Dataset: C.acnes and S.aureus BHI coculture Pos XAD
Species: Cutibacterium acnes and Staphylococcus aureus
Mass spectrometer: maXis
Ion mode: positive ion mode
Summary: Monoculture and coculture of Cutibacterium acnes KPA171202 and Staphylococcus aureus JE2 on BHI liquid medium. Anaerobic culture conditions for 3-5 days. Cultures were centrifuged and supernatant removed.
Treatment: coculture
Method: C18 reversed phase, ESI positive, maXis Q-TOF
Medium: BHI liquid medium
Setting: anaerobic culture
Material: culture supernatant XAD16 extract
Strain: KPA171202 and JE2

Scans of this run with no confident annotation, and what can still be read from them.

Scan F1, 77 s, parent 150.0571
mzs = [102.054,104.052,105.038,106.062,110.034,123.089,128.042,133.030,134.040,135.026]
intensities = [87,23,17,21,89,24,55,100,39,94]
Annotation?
Likely Methionine, CSCCC(N)C(=O)O (C5H11NO2S, [M+H]+). Some main peaks are unassigned, so the spectrum may be mixed.

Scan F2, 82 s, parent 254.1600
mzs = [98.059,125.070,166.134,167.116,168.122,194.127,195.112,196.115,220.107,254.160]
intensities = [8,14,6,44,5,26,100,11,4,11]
annotation = ["C5H8NO+","C6H9N2O+","","C9H15N2O+","","C10H16N3O+","C10H15N2O2+","","","precursor"]
What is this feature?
[M+H]+ of C11H19N5O2; a weak lead is Verpacamide A, NC(N)=NCCCC1NC(=O)C2CCCN2C1=O or something close to it. Class: Carboxylic acids and derivatives.
Structure candidates for C11H19N5O2 [M+H]+, most likely first: Verpacamide A, NC(N)=NCCCC1NC(=O)C2CCCN2C1=O: 0.58 | something else: 0.42

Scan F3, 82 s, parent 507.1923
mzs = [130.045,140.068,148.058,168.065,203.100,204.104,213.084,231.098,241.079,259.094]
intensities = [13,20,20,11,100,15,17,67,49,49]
annotation = ["","C5H8N4O+•","C5H10NO4+","C8H10NO3+","C8H15N2O4+","","C9H13N2O4+","C12H13N3O2+•","C10H13N2O5+",""]
Which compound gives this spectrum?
Ion C19H31N4O12+, likely [M+H]+ of C19H30N4O12; structure open.
Structure candidates for C19H30N4O12 [M+H]+, most likely first: CC(O)C(N)C(=O)NC(CCC(=O)O)C(=O)NC(CCC(=O)O)C(=O)NC(CCC(=O)O)C(=O)O (in silico): 0.13 | something else: 0.87

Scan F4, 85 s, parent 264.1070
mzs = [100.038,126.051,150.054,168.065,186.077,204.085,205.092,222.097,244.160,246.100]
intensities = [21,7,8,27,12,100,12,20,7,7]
annotation = ["C4H6NO2+","","C8H8NO2+","","","C8H14NO5+","","","",""]
Annotation?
Ion formula probably C10H18NO7+. This scan alone may not settle the call.

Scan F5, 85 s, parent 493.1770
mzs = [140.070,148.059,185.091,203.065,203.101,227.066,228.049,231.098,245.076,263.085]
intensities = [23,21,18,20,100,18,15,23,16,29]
annotation = ["C7H10NO2+","C5H10NO4+","C8H13N2O3+","C7H11N2O5+","C8H15N2O4+","C12H9N3O2+•","C9H10NO6+","","C12H11N3O3+•","C9H15N2O7+"]
What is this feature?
Ion C18H29N4O12+, likely [M+H]+ of C18H28N4O12; structure open.
Structure candidates for C18H28N4O12 [M+H]+, most likely first: CC(O)C(N)C(=O)NC(CCC(=O)O)C(=O)NC(CC(=O)O)C(=O)NC(CCC(=O)O)C(=O)O (in silico): 0.12 | something else: 0.88

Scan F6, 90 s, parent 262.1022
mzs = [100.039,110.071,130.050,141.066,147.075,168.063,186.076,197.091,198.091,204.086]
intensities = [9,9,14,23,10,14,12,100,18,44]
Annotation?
Low-mass fragments fit 147.075 C5H11N2O3+, 130.050 C5H8NO3+, 100.039 C4H6NO2+.

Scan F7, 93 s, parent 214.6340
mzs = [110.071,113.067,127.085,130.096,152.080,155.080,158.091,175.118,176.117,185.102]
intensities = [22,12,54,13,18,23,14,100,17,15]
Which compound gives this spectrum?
Not annotated.

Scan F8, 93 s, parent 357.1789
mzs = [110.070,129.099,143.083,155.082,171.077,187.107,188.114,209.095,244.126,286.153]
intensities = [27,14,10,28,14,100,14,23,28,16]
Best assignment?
Low-mass fragments fit 110.070 C5H8N3+.

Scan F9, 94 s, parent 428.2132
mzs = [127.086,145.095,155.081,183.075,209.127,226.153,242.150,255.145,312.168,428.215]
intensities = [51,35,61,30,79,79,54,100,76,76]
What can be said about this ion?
Low-mass fragments fit 145.095 C6H13N2O2+, 127.086 C6H11N2O+.

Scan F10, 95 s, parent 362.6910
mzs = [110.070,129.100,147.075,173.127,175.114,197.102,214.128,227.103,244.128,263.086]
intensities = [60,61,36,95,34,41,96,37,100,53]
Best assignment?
Low-mass fragments fit 147.075 C5H11N2O3+, 110.070 C5H8N3+.

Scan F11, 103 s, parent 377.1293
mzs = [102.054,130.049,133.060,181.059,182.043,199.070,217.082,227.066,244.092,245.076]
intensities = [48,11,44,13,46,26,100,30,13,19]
annotation = ["C4H8NO2+","C5H8NO3+","C4H9N2O3+","C8H9N2O3+","C8H8NO4+","C8H11N2O4+","C11H11N3O2+•","C12H9N3O2+•","C9H14N3O5+","C12H11N3O3+•"]
What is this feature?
[M+H]+ of C13H20N4O9; a weak lead is Asp-Glu-Asn, NC(=O)CC(NC(=O)C(CCC(=O)O)NC(=O)C(N)CC(=O)O)C(=O)O or something close to it.
Structure candidates for C13H20N4O9 [M+H]+, most likely first: Asp-Glu-Asn, NC(=O)CC(NC(=O)C(CCC(=O)O)NC(=O)C(N)CC(=O)O)C(=O)O: 0.64 | something else: 0.36

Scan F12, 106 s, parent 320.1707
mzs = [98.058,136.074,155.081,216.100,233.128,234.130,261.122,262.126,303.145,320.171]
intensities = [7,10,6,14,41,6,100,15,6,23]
annotation = ["C5H8NO+","C8H10NO+","C7H11N2O2+","C13H14NO2+","C13H17N2O2+","","C14H17N2O3+","","","precursor"]
What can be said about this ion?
[M+H]+ of C15H21N5O3; a weak lead is N=C(N)NCCCC1NC(=O)C(Cc2ccc(O)cc2)NC1=O or something close to it.
Structure candidates for C15H21N5O3 [M+H]+, most likely first: N=C(N)NCCCC1NC(=O)C(Cc2ccc(O)cc2)NC1=O: 0.66 | something else: 0.34

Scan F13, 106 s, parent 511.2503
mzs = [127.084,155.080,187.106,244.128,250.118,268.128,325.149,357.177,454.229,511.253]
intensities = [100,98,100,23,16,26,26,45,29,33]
annotation = ["","C7H11N2O2+","C8H15N2O3+","C10H18N3O4+","","","","C20H25N2O4+","",""]
Annotation?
[M+H]+ of C22H34N6O8; a weak lead is CC(NC(=O)C1CCCN1C(=O)CNC(=O)C1CC(O)CN1C(=O)C1CCCN1C(=O)CN)C(=O)O or something close to it. Class: Polypeptides.
Structure candidates for C22H34N6O8 [M+H]+, most likely first: CC(NC(=O)C1CCCN1C(=O)CNC(=O)C1CC(O)CN1C(=O)C1CCCN1C(=O)CN)C(=O)O: 0.57 | something else: 0.43

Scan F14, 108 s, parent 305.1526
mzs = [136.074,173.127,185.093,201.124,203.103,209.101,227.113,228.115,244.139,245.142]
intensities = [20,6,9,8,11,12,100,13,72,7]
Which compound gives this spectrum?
Candidate ion formulas, none certain: C13H25N2O4S+ (63% of fragment height).

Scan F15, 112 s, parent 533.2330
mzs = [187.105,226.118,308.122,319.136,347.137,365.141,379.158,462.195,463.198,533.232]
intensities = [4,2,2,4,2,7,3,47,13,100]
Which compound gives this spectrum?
Likely CC(NC(=O)C1CCCN1C(=O)CNC(=O)C1CC(O)CN1C(=O)C1CCCN1C(=O)CN)C(=O)O or a close isomer (C22H34N6O8, [M+Na]+).
Structure candidates for C22H34N6O8 [M+Na]+, most likely first: CC(NC(=O)C1CCCN1C(=O)CNC(=O)C1CC(O)CN1C(=O)C1CCCN1C(=O)CN)C(=O)O: 0.73 | something else: 0.27

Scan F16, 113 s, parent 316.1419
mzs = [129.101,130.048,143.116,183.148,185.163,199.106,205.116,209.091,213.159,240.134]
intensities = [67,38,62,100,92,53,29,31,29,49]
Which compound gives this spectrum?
No annotation.

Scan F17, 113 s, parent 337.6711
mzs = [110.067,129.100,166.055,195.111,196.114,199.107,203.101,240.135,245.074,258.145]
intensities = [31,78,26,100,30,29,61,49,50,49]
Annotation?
Not annotated.

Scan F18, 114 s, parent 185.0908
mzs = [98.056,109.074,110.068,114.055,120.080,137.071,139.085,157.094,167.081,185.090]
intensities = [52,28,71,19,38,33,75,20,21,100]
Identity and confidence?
Ion formula C8H13N2O3+; adduct and structure open. This scan alone may not settle the call.

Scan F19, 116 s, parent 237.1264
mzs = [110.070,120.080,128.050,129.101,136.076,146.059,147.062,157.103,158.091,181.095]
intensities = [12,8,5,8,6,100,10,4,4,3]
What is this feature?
Unassigned.

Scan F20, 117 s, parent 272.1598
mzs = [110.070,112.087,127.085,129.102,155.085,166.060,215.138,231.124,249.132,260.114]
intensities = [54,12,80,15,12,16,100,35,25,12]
annotation = ["C5H8N3+","C5H10N3+","C6H11N2O+","C6H13N2O+","","C9H10O3+•","C10H19N2O3+","","",""]
Which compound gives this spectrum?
Ion C12H22N3O4+, likely [M+H]+ of C12H21N3O4; structure open.
Structure candidates for C12H21N3O4 [M+H]+, most likely first: Gly-Pro-Val, CC(C)C(NC(=O)C1CCCN1C(=O)CN)C(=O)O: 0.29 | something else: 0.71

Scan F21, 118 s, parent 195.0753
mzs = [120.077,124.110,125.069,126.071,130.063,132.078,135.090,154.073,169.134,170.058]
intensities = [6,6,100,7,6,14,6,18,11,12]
annotation = ["","","C6H9N2O+","","","","","C7H10N2O2+•","",""]
What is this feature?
Ion C9H11N2O3+, likely [M+H]+ of C9H10N2O3; structure open. This scan alone may not settle the call.

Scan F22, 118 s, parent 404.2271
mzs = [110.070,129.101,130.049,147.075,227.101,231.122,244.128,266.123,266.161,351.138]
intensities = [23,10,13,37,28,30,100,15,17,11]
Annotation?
Low-mass fragments fit 130.049 C5H8NO3+, 110.070 C5H8N3+.

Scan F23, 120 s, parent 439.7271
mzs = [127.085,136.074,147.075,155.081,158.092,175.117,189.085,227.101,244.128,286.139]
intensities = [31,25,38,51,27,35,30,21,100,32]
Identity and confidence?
Unassigned.

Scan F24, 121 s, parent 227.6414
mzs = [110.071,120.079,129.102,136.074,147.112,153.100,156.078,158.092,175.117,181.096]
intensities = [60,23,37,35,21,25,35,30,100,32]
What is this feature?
Unassigned.

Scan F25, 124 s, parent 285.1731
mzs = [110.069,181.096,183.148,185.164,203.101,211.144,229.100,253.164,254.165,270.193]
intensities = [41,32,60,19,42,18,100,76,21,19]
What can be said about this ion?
No confident match or formula.

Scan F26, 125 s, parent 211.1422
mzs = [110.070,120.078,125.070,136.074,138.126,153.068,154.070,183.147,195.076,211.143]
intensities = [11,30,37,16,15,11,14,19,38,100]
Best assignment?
Ion formula C11H19N2O2+; adduct and structure open. This scan alone may not settle the call.

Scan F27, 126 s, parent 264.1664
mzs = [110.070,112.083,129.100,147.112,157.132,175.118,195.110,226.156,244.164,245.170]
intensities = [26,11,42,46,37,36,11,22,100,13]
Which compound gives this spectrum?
Low-mass fragments fit 110.070 C5H8N3+.

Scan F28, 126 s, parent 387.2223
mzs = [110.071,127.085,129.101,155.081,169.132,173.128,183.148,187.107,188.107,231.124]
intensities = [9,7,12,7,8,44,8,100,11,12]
annotation = ["C5H8N3+","C6H11N2O+","C6H13N2O+","","C9H17N2O+","C8H17N2O2+","C10H19N2O+","C8H15N2O3+","","C14H17NO2+•"]
Identity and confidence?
Ion formula probably C17H31N4O6+.

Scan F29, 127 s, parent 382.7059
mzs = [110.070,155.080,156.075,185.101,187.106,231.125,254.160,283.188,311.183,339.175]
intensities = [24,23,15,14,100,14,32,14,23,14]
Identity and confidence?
Low-mass fragments fit 156.075 C6H10N3O2+, 110.070 C5H8N3+.

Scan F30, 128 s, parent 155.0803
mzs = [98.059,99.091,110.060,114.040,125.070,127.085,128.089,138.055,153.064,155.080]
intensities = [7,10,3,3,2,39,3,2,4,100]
annotation = ["C5H8NO+","C5H11N2+","C6H8NO+","","C6H9N2O+","C6H11N2O+","","","","precursor"]
What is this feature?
Likely Cyclo-prolylglycine, O=C1NCC(=O)N2CCCC12 or a close isomer (C7H10N2O2, [M+H]+).
Structure candidates for C7H10N2O2 [M+H]+, most likely first: Cyclo-prolylglycine, O=C1NCC(=O)N2CCCC12: 0.87 | 1-prop-2-enylpiperazine-2,5-dione, C=CCN1CC(=O)NCC1=O: 0.04 | something else: 0.09

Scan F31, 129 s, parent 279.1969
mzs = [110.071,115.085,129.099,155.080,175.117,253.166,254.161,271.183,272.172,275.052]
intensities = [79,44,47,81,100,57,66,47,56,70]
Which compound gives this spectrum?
Not annotated.

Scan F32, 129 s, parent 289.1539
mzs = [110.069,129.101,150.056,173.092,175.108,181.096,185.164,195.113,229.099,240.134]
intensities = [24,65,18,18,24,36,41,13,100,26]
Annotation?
No confident match or formula.

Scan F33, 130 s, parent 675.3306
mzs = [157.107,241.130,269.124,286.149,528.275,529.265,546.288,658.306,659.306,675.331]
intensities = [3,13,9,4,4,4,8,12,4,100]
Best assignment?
Neutral losses: C5H7NO3 to 546.288.

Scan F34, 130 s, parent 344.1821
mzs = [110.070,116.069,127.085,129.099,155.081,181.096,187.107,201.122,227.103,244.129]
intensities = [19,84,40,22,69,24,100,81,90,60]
annotation = ["C5H8N3+","C5H10NO2+","C6H11N2O+","","C7H11N2O2+","C9H13N2O2+","C8H15N2O3+","C9H17N2O3+","C13H13N3O+•",""]
What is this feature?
Ion formula probably C15H26N3O6+.
